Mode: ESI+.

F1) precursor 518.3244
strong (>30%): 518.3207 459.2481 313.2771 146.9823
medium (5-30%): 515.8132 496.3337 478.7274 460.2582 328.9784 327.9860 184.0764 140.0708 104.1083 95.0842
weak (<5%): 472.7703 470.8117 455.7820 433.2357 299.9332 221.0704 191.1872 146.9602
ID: A weak lead: LPC 16:0, C24H50NO7P, [M+Na]+. Estimated probability 0.58. tR 4.0 min.
Assigned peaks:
- 104.1083: C5H14NO+
- 146.9823: C2H5NaO4P+
- 313.2771: C19H37O3+
- 433.2357: C19H39NaO7P+ (C5H11N lost)
- 459.2481: C21H41NaO7P+ (C3H9N lost)
- 518.3207: C24H50NNaO7P+ precursor

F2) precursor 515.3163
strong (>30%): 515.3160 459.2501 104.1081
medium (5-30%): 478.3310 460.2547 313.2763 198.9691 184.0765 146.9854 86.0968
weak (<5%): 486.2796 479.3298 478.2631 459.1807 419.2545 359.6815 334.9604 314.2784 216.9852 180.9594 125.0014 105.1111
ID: Small ions: 104.1081 C5H14NO+, 86.0968 C5H12N+. Formula: undetermined. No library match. tR 4.1 min.

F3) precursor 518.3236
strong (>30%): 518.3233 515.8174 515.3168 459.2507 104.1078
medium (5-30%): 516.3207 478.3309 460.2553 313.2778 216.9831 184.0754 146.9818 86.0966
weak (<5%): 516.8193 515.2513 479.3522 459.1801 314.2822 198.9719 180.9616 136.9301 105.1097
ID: Likely the lipid LPC 16:0 (C24H50NO7P, [M+Na]+). Estimated probability 0.88. tR 4.1 min.
Assigned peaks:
- 86.0966: C5H12N+
- 104.1078: C5H14NO+
- 146.9818: C2H5NaO4P+
- 313.2778: C19H37O3+
- 459.2507: C21H41NaO7P+ (C3H9N lost)

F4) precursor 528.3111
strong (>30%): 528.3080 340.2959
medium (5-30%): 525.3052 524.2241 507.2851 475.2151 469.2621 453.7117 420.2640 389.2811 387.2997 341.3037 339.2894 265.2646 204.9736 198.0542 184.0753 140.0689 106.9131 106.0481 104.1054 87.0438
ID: Ion formula probably C27H47NO7P+. A better scan would help confirm this. tR 4.2 min.

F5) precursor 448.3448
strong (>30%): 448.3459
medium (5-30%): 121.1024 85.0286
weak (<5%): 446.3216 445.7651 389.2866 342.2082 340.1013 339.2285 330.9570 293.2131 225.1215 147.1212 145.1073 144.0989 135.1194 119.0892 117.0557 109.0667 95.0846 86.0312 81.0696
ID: Ion formula probably C27H46NO4+. tR 4.2 min.

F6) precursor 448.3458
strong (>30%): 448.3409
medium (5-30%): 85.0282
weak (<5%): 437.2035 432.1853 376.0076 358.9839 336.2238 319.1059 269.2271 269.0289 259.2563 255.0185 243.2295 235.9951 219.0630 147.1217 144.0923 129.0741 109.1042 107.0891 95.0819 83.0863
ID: Small ions: 83.0863 C6H11+. Formula: undetermined. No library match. tR 4.2 min.

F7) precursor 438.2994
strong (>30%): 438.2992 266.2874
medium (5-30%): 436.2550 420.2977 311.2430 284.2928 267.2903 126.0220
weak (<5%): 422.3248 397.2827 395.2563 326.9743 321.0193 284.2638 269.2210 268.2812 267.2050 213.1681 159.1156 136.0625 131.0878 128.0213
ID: A weak lead: LPE O-16:1, C21H44NO6P, [M+H]+. Estimated probability 0.58. tR 4.2 min.
Assigned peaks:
- 131.0878: C10H11+
- 266.2874: C18H36N+
- 284.2638: C17H34NO2+
- 395.2563: C19H40O6P+ (C2H5N lost)
- 438.2992: C21H45NO6P+ precursor

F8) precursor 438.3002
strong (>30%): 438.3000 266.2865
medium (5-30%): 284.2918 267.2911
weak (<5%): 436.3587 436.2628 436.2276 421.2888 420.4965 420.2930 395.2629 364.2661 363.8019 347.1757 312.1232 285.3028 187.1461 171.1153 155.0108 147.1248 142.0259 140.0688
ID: A weak lead: LPE O-16:1, C21H44NO6P, [M+H]+. A better scan would help confirm this. Estimated probability 0.52. tR 4.3 min.
Assigned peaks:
- 155.0108: C3H8O5P+
- 266.2865: C18H36N+
- 364.2661: C18H39NO4P+ (C3H6O2 lost)
- 395.2629: C19H40O6P+ (C2H5N lost)
- 420.2930: C21H43NO5P+ (H2O lost)
- 438.3000: C21H45NO6P+ precursor

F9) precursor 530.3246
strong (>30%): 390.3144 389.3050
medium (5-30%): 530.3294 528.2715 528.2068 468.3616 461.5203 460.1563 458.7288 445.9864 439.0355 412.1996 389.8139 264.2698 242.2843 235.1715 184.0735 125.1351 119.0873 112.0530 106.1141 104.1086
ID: Ion formula probably C27H49NO7P+. Estimated probability 0.80. tR 4.3 min.
Assigned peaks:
- 104.1086: C5H14NO+
- 119.0873: C9H11+
- 125.1351: C9H17+
- 184.0735: C5H15NO4P+
- 235.1715: C15H23O2+
- 242.2843: C16H36N+
- 264.2698: C18H34N+
- 389.3050: C25H41O3+
- 390.3144: C21H45NO3P+
- 530.3294: C27H49NO7P+ precursor

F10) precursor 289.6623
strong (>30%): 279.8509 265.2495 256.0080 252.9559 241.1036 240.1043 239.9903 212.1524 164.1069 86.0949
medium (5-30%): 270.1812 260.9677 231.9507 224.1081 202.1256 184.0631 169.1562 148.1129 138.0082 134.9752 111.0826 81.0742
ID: Formula: undetermined. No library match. tR 4.3 min.

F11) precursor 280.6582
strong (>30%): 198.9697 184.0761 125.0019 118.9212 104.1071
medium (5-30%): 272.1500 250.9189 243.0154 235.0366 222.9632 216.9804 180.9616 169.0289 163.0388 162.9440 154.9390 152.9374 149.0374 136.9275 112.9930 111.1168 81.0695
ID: Formula: undetermined. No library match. tR 4.3 min.

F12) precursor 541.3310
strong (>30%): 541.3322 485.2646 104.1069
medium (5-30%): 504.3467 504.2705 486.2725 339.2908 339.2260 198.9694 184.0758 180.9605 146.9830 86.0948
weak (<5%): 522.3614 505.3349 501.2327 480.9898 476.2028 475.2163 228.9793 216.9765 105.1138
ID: Small ions: 105.1138 C3H13N4+, 104.1069 C5H14NO+. Formula: undetermined. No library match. tR 4.3 min.

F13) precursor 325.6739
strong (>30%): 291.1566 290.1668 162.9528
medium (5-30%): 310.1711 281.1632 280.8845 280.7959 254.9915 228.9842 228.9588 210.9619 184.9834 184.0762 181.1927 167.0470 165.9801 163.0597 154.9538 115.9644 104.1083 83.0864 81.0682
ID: Small ions: 104.1083 C5H14NO+, 83.0864 C6H11+. Formula: undetermined. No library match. tR 4.3 min.

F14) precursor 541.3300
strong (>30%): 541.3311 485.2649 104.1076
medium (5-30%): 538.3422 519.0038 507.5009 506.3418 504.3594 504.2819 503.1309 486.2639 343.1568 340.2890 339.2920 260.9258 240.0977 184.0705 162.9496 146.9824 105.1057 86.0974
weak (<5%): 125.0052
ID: Small ions: 104.1076 C5H14NO+, 86.0974 C5H12N+. Formula: undetermined. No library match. tR 4.3 min.

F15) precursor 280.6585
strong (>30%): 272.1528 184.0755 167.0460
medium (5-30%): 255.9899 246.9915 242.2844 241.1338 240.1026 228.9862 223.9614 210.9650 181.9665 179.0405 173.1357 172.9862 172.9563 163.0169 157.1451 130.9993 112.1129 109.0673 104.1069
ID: Formula: undetermined. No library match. tR 4.3 min.

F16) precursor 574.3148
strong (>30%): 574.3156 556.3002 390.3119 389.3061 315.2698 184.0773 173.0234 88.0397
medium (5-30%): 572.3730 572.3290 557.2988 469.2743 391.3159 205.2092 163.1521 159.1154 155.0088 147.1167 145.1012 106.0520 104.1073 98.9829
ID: Likely the lipid LPS 22:4 (C28H48NO9P, [M+H]+). Estimated probability 0.75. tR 4.4 min.
Assigned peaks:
- 88.0397: C3H6NO2+
- 104.1073: C5H14NO+
- 106.0520: C3H8NO3+
- 145.1012: C11H13+
- 147.1167: C11H15+
- 184.0773: C12H10NO+
- 315.2698: C22H35O+
- 389.3061: C25H41O3+
- 469.2743: C25H42O6P+
- 574.3156: C28H49NO9P+ precursor

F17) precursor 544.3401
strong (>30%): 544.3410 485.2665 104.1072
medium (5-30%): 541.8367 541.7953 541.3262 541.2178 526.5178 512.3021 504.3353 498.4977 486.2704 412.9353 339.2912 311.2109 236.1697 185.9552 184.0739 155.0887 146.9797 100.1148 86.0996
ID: Likely the lipid LPC 18:1 (C26H52NO7P, [M+Na]+). Estimated probability 0.73. tR 4.4 min.
Assigned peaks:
- 104.1072: C5H14NO+
- 485.2665: C23H43NaO7P+ (C3H9N lost)
- 544.3410: C26H52NNaO7P+ precursor

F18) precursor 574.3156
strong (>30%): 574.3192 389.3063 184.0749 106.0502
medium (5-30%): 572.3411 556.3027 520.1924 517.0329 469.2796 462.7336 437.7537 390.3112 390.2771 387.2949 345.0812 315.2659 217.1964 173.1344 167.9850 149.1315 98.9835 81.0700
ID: Ion formula probably C28H49NO9P+. Estimated probability 0.83. tR 4.4 min.
Assigned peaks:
- 81.0700: C6H9+
- 98.9835: H4O4P+
- 106.0502: C3H8NO3+
- 173.1344: C13H17+
- 184.0749: C5H15NO4P+
- 217.1964: C16H25+
- 387.2949: C25H39O3+
- 389.3063: C25H41O3+
- 390.2771: C20H41NO4P+
- 556.3027: C28H47NO8P+ (H2O lost)
- 574.3192: C28H49NO9P+ precursor

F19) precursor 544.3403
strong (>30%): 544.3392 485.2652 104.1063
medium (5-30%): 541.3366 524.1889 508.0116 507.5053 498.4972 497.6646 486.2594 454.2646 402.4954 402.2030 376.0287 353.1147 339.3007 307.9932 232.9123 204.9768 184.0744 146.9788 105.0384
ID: A weak lead: LPC 20:4, C28H50NO7P, [M+H]+. tR 4.4 min.

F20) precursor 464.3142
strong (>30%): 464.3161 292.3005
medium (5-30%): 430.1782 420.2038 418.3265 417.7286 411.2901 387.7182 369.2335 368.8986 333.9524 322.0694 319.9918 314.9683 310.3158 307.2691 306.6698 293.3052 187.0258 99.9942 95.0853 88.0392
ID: The ion is C23H47NO6P+. A better scan would help confirm this. tR 4.4 min.

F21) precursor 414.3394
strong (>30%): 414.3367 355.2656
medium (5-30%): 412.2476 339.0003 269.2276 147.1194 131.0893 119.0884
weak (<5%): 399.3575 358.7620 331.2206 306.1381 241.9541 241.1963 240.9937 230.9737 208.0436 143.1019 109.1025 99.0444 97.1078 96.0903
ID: Ion formula probably C27H44NO2+. tR 4.4 min.

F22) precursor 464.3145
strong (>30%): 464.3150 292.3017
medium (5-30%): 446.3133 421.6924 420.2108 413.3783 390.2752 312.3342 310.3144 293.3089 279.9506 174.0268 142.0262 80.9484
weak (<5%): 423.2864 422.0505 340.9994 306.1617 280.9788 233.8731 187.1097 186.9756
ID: Ion formula probably C23H47NO6P+. Estimated probability 0.67. tR 4.5 min.
Assigned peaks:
- 142.0262: C2H9NO4P+
- 292.3017: C20H38N+
- 310.3144: C20H40NO+
- 423.2864: C21H44O6P+ (C2H3N lost)
- 464.3150: C23H47NO6P+ precursor

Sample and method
Species: Mus musculus
MS platform: Bruker impact HD (Q-TOF)
Preparation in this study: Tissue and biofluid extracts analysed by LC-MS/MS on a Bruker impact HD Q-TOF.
Run details: treatment: saline (vehicle control); material: fetal brain; time: embryonic day 17.5
Study: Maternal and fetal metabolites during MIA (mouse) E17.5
Tags: Microbiome, pregnancy, fetomaternal
